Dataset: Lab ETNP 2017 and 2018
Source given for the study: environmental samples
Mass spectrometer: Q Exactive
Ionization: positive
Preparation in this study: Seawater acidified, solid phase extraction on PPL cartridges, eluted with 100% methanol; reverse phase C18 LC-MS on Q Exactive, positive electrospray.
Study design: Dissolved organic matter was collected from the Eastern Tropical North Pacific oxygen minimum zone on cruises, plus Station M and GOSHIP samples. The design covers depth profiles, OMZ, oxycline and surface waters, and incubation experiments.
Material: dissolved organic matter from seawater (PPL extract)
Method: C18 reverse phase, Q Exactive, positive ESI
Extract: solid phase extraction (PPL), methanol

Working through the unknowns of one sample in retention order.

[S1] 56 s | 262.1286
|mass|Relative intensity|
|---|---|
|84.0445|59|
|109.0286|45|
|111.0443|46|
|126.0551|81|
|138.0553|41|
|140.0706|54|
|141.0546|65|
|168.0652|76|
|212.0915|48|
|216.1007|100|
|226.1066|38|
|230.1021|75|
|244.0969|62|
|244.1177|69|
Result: C11H20NO6+; most likely C11H19NO6 as [M+H]+. No structure assigned. This scan alone may not settle the call. (p = 0.76).
Peak assignments: 244.1177 C11H18NO5+; 230.1021 C10H16NO5+; 226.1066 C11H16NO4+; 212.0915 C10H14NO4+; 168.0652 C8H10NO3+; 141.0546 C7H9O3+; 140.0706 C7H10NO2+; 138.0553 C7H8NO2+; 126.0551 C6H8NO2+; 111.0443 C6H7O2+; 109.0286 C6H5O2+; 84.0445 C4H6NO+

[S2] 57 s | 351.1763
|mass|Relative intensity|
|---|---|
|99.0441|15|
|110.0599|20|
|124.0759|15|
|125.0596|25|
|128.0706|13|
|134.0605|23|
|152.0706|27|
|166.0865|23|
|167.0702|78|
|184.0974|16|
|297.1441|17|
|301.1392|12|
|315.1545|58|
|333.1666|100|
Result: Ion formula probably C14H27N2O8+. This scan alone may not settle the call. (p = 0.76).
Peak assignments: 333.1666 C14H25N2O7+; 315.1545 C14H23N2O6+; 301.1392 C13H21N2O6+; 297.1441 C14H21N2O5+; 184.0974 C9H14NO3+; 167.0702 C9H11O3+; 166.0865 C9H12NO2+; 152.0706 C8H10NO2+; 134.0605 C8H8NO+; 128.0706 C6H10NO2+; 125.0596 C7H9O2+; 124.0759 C7H10NO+; 110.0599 C6H8NO+; 99.0441 C5H7O2+

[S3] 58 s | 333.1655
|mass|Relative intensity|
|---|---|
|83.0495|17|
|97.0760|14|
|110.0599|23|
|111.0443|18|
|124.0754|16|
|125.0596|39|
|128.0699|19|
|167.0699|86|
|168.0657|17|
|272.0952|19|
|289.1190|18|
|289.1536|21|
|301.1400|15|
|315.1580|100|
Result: Ion formula probably C14H25N2O7+. This ion alone may not settle the call. (p = 0.65).
Peak assignments: 301.1400 C13H21N2O6+; 168.0657 C8H10NO3+; 167.0699 C9H11O3+; 128.0699 C6H10NO2+; 125.0596 C7H9O2+; 124.0754 C7H10NO+; 111.0443 C6H7O2+; 110.0599 C6H8NO+; 97.0760 C5H9N2+; 83.0495 C5H7O+

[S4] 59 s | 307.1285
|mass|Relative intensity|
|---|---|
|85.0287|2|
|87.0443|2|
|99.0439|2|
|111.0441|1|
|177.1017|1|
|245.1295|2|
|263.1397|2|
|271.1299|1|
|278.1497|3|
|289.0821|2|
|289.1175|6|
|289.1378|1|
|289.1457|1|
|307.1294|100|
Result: Ion formula probably C15H19N2O5+. (p = 0.81).
Peak assignments: 307.1294 C15H19N2O5+ (precursor); 289.1175 C15H17N2O4+; 263.1397 C14H19N2O3+; 245.1295 C14H17N2O2+; 177.1017 C10H13N2O+; 111.0441 C6H7O2+; 99.0439 C5H7O2+; 87.0443 C4H7O2+; 85.0287 C4H5O2+

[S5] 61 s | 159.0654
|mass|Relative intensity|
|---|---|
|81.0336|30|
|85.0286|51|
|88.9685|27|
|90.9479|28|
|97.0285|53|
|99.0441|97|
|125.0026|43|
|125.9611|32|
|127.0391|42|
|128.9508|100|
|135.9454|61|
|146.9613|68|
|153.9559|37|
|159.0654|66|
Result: The ion is C7H11O4+. May be an in-source fragment. Much of the strong signal is not assigned to this ion.

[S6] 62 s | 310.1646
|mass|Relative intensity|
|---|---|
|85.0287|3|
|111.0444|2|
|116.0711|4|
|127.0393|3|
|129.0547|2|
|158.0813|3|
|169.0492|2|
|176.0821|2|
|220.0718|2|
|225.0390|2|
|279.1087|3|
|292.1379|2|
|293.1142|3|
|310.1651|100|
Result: Ion formula probably C16H24NO5+. (p = 0.54).
Peak assignments: 310.1651 C16H24NO5+ (precursor); 169.0492 C8H9O4+; 158.0813 C7H12NO3+; 129.0547 C6H9O3+; 127.0393 C6H7O3+; 116.0711 C5H10NO2+; 111.0444 C6H7O2+; 85.0287 C4H5O2+

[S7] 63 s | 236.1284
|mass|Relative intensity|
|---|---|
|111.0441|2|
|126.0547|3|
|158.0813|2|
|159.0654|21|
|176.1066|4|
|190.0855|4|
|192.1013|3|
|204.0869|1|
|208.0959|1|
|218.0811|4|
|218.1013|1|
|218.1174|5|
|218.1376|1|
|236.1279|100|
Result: C13H18NO3+; most likely C13H17NO3 as [M+H]+. No structure assigned.

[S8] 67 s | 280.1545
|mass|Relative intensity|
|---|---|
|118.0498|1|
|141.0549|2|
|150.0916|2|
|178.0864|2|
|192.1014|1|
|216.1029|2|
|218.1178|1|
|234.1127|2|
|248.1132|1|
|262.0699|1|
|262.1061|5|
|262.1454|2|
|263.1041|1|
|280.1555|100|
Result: The ion is C15H22NO4+. (p = 0.96).
Peak assignments: 280.1555 C15H22NO4+ (precursor); 234.1127 C13H16NO3+; 218.1178 C13H16NO2+; 216.1029 C13H14NO2+; 192.1014 C11H14NO2+; 178.0864 C10H12NO2+; 150.0916 C9H12NO+; 141.0549 C7H9O3+; 118.0498 C4H8NO3+

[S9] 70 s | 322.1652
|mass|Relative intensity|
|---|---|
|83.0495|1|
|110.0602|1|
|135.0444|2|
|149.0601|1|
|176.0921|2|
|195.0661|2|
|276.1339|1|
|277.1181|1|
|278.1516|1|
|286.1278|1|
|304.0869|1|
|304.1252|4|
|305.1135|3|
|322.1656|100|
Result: Ion formula probably C17H24NO5+. This scan alone may not settle the call. (p = 0.79).
Peak assignments: 322.1656 C17H24NO5+ (precursor); 278.1516 C16H22O4+•; 195.0661 C10H11O4+; 176.0921 C7H14NO4+; 149.0601 C9H9O2+; 135.0444 C8H7O2+; 110.0602 C6H8NO+; 83.0495 C5H7O+

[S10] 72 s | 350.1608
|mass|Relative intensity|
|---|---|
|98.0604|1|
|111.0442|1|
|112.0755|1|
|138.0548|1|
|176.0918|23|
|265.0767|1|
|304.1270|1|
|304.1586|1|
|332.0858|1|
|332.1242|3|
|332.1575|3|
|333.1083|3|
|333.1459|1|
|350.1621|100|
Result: Candidate ion formulas, none certain: C18H24NO6+ (score 0.53, explains 59%). Assuming C18H24NO6+: peaks explained: 176.0918 C7H14NO4+, 138.0548 C7H8NO2+, 112.0755 C6H10NO+, 111.0442 C6H7O2+, 98.0604 C5H8NO+.

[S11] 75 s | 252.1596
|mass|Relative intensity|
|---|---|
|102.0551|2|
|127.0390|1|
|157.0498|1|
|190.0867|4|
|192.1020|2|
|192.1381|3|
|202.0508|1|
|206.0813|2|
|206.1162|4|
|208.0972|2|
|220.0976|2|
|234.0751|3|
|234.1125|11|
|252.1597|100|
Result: Ion formula probably C14H22NO3+.

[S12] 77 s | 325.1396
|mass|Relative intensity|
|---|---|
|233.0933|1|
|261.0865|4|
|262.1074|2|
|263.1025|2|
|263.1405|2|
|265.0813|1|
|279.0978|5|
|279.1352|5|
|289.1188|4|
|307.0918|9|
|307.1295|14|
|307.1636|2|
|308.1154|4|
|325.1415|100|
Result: Neutral losses: H2O to 307.1295, 2 H2O to 289.1188, CH2O2 to 279.1352, C2H6O to 279.0978.

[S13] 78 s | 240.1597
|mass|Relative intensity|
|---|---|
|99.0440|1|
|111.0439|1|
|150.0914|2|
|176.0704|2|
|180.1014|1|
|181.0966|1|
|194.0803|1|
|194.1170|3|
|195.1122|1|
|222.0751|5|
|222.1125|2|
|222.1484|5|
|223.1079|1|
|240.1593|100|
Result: C13H22NO3+; most likely C13H21NO3 as [M+H]+. No structure assigned. This scan alone may not settle the call. (p = 0.72).
Peak assignments: 240.1593 C13H22NO3+ (precursor); 222.1484 C13H20NO2+; 194.1170 C11H16NO2+; 180.1014 C10H14NO2+; 150.0914 C9H12NO+; 111.0439 C6H7O2+; 99.0440 C5H7O2+

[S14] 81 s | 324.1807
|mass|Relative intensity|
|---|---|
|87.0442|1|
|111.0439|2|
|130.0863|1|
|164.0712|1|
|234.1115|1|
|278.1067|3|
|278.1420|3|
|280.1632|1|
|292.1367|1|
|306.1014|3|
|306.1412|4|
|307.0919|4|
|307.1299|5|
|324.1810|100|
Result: By mass alone: 130.0863 C6H12NO2+, 87.0442 C4H7O2+.

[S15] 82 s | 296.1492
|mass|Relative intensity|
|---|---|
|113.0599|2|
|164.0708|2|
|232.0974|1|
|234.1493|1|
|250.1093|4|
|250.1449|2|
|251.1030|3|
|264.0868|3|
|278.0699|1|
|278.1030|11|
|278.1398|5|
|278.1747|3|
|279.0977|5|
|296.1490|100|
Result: The ion is C15H22NO5+. This ion alone may not settle the call.

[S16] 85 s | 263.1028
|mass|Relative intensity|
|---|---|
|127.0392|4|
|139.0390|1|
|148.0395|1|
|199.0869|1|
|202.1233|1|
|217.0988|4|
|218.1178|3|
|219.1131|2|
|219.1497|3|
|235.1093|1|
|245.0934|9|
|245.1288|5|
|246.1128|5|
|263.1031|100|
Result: The ion is C13H15N2O4+.

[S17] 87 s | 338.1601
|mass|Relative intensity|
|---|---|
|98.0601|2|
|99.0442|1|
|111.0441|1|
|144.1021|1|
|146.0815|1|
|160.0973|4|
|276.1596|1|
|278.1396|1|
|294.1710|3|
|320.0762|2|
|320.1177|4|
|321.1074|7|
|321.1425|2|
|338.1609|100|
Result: Ion formula probably C17H24NO6+. (p = 0.56).
Peak assignments: 338.1609 C17H24NO6+ (precursor); 294.1710 C16H24NO4+; 278.1396 C15H20NO4+; 276.1596 C16H22NO3+; 160.0973 C7H14NO3+; 146.0815 C6H12NO3+; 144.1021 C7H14NO2+; 111.0441 C6H7O2+; 99.0442 C5H7O2+; 98.0601 C5H8NO+

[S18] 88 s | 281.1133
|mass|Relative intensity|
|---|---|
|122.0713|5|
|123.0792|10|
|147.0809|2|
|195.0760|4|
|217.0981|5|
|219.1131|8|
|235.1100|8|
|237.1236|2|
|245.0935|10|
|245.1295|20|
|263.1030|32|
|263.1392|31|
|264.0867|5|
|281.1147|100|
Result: The ion is C13H17N2O5+. This scan alone may not settle the call.

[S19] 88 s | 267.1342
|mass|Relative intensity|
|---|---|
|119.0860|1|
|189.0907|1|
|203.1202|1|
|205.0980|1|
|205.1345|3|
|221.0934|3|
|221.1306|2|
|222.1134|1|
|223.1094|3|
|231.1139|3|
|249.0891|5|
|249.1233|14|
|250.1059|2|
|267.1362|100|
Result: Neutral losses: H2O to 249.1233, 2 H2O to 231.1139, C2H6O to 221.0934. By mass alone: 119.0860 C9H11+.

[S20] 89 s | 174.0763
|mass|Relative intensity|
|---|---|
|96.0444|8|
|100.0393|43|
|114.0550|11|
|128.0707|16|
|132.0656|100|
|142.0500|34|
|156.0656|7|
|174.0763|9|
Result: C7H12NO4+; most likely C7H11NO4 as [M+H]+. No structure assigned. (p = 0.90).
Peak assignments: 174.0763 C7H12NO4+ (precursor); 156.0656 C7H10NO3+; 142.0500 C6H8NO3+; 132.0656 C5H10NO3+; 128.0707 C6H10NO2+; 114.0550 C5H8NO2+; 100.0393 C4H6NO2+; 96.0444 C5H6NO+

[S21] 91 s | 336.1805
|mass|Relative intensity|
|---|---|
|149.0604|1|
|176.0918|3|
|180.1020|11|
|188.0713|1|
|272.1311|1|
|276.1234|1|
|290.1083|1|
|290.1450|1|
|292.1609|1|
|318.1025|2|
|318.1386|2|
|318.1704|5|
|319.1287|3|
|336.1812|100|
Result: Ion formula probably C18H26NO5+. This scan alone may not settle the call. (p = 0.79).
Peak assignments: 336.1812 C18H26NO5+ (precursor); 318.1704 C18H24NO4+; 276.1234 C15H18NO4+; 188.0713 C11H10NO2+; 180.1020 C10H14NO2+; 176.0918 C7H14NO4+; 149.0604 C9H9O2+

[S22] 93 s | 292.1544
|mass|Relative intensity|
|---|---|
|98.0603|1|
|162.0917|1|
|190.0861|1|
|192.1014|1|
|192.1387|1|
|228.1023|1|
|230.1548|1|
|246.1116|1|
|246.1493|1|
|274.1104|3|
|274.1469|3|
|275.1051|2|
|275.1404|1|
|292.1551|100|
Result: The ion is C16H22NO4+.

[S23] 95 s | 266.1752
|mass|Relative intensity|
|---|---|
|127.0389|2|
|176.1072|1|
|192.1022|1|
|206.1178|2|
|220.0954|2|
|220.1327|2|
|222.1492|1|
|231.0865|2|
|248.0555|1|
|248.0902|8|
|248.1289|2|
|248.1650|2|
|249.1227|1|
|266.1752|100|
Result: The ion is C15H24NO3+. This scan alone may not settle the call.

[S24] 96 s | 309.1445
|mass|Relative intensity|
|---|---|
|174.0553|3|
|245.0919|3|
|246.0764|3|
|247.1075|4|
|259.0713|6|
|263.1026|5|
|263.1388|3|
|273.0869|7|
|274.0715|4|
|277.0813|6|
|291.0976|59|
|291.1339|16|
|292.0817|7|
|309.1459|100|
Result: The ion is C15H21N2O5+. This scan alone may not settle the call.

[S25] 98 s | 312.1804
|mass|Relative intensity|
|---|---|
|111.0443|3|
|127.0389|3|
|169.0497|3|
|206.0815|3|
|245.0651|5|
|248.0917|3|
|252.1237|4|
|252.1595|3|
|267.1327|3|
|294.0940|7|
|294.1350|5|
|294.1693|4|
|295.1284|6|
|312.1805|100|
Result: Ion formula probably C16H26NO5+. The call may need more than this one scan. (p = 0.65).
Peak assignments: 312.1805 C16H26NO5+ (precursor); 294.1693 C16H24NO4+; 252.1595 C14H22NO3+; 252.1237 C13H18NO4+; 169.0497 C8H9O4+; 127.0389 C6H7O3+; 111.0443 C6H7O2+

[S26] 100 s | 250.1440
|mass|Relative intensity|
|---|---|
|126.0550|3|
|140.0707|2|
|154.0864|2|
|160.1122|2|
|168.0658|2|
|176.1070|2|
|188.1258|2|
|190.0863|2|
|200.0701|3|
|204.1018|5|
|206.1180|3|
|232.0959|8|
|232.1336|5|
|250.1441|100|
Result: The ion is C14H20NO3+. (p = 1.00).
Peak assignments: 250.1441 C14H20NO3+ (precursor); 232.1336 C14H18NO2+; 206.1180 C12H16NO2+; 204.1018 C12H14NO2+; 190.0863 C11H12NO2+; 176.1070 C11H14NO+; 168.0658 C8H10NO3+; 160.1122 C11H14N+; 154.0864 C8H12NO2+; 140.0707 C7H10NO2+; 126.0550 C6H8NO2+

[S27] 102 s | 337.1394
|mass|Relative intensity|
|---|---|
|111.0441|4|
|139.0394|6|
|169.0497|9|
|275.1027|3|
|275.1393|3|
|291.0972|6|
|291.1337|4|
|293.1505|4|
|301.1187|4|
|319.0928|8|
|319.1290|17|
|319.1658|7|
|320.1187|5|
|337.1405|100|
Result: C16H21N2O6+; most likely C16H20N2O6 as [M+H]+. No structure assigned. (p = 0.85).
Peak assignments: 337.1405 C16H21N2O6+ (precursor); 319.1290 C16H19N2O5+; 301.1187 C16H17N2O4+; 293.1505 C15H21N2O4+; 291.1337 C15H19N2O4+; 291.0972 C14H15N2O5+; 275.1393 C15H19N2O3+; 275.1027 C14H15N2O4+; 169.0497 C8H9O4+; 139.0394 C7H7O3+; 111.0441 C6H7O2+

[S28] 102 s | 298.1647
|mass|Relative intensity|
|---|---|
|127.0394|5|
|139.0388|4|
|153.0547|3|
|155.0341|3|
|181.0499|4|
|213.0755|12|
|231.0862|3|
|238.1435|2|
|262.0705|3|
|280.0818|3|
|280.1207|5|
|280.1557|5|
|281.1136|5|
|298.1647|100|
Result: Ion formula probably C15H24NO5+. (p = 0.67).
Peak assignments: 298.1647 C15H24NO5+ (precursor); 280.1557 C15H22NO4+; 238.1435 C13H20NO3+; 213.0755 C10H13O5+; 181.0499 C9H9O4+; 155.0341 C7H7O4+; 153.0547 C8H9O3+; 139.0388 C7H7O3+; 127.0394 C6H7O3+

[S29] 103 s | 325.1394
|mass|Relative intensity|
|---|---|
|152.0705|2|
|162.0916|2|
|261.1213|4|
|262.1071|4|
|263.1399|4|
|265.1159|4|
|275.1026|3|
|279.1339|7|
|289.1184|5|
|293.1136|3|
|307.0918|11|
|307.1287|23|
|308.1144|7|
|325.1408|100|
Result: C15H21N2O6+; most likely C15H20N2O6 as [M+H]+. No structure assigned. (p = 0.78).
Peak assignments: 325.1408 C15H21N2O6+ (precursor); 308.1144 C15H18NO6+; 307.1287 C15H19N2O5+; 293.1136 C14H17N2O5+; 289.1184 C15H17N2O4+; 279.1339 C14H19N2O4+; 275.1026 C14H15N2O4+; 263.1399 C14H19N2O3+; 262.1071 C14H16NO4+; 162.0916 C10H12NO+; 152.0705 C8H10NO2+
